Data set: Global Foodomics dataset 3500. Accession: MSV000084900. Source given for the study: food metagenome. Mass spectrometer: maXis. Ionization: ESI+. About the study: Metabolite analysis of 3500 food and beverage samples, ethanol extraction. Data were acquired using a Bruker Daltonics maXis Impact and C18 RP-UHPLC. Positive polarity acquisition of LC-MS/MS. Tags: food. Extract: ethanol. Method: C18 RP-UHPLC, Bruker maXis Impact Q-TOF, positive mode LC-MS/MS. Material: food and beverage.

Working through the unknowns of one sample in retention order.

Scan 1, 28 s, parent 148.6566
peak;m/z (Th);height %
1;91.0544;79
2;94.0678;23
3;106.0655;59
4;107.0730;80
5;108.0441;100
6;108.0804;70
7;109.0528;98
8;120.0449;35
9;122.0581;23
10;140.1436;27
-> Not annotated.

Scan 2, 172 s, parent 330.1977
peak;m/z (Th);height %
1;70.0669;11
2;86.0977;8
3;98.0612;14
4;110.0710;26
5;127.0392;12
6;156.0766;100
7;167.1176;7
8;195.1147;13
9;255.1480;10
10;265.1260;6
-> Low-mass fragments fit 127.0392 C6H7O3+, 110.0710 C5H8N3+.

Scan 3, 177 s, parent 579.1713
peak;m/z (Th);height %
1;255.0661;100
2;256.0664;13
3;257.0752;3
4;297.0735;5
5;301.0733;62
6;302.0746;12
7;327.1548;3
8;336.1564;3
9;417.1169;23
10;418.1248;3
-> C27H31O14+; most likely C27H30O14 as [M+H]+. No structure assigned. This scan alone may not settle the call.
Peak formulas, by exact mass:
- 255.0661 = C15H11O4+
- 417.1169 = C21H21O9+

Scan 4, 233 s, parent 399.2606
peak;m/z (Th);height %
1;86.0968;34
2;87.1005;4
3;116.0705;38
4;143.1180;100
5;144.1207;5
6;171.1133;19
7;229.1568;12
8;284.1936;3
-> [M+H]+ of C19H34N4O5; a weak lead is Ile-Gly-Leu-Pro, CCC(C)C(N)C(=O)NCC(=O)NC(CC(C)C)C(=O)N1CCCC1C(=O)O or something close to it.
Peak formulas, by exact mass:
- 86.0968 = C5H12N+
- 116.0705 = C5H10NO2+
- 143.1180 = C7H15N2O+
- 171.1133 = C8H15N2O2+

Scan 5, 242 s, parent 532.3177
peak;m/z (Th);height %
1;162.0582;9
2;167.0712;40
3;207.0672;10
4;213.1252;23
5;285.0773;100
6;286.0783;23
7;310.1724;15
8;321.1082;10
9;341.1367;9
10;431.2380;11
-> Unknown.

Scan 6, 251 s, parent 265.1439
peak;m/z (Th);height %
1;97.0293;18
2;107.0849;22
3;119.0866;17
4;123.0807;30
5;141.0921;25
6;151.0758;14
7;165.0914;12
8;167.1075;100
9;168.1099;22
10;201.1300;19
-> Mass differences fit C6H10O4 to 119.0866. Low-mass fragments fit 165.0914 C10H13O2+, 151.0758 C9H11O2+, 123.0807 C8H11O+, 107.0849 C8H11+.

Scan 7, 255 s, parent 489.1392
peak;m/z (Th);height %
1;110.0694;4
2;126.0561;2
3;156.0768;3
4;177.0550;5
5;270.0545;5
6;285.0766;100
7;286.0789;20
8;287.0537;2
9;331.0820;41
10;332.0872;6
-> Best ion formula, uncertain: C24H25O11+. This ion alone may not settle the call.
Peak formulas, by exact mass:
- 177.0550 = C10H9O3+
- 285.0766 = C16H13O5+
- 331.0820 = C17H15O7+

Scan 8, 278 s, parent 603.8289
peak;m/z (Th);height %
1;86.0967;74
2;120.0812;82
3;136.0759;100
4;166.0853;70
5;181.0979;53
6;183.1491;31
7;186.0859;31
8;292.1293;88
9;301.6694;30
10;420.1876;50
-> Low-mass fragments fit 136.0759 C8H10NO+, 120.0812 C8H10N+, 86.0967 C5H12N+.

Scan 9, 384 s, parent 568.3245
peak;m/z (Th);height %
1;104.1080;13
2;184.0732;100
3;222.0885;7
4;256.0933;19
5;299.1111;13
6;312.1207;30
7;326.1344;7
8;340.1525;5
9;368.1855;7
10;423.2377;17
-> A weak lead: PC 18:1;O2, C26H50NO10P, [M+H]+.
Peak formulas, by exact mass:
- 184.0732 = C5H15NO4P+
- 222.0885 = C8H17NO4P+
- 256.0933 = C8H19NO6P+
- 299.1111 = C14H19O7+
- 312.1207 = C11H23NO7P+
- 340.1525 = C13H27NO7P+
- 423.2377 = C23H35O7+

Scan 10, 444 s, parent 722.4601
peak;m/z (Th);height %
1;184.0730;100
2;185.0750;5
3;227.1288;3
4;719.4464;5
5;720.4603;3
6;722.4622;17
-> A weak lead: PC 28:2;O3, C36H68NO11P, [M+H]+. This scan alone may not settle the call.
Peak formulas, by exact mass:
- 184.0730 = C5H15NO4P+

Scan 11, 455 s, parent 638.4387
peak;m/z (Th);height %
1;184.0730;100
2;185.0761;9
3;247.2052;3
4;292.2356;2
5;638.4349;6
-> A weak lead: PC O-24:1;O2, C32H64NO9P, [M+H]+. This scan alone may not settle the call.
Peak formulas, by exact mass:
- 184.0730 = C5H15NO4P+
- 638.4349 = C32H65NO9P+ precursor

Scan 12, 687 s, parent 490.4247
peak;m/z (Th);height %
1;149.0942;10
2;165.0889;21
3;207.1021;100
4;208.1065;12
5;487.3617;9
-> Best ion formula, uncertain: C31H56NO3+. This ion alone may not settle the call.
Peak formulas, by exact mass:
- 207.1021 = C12H15O3+
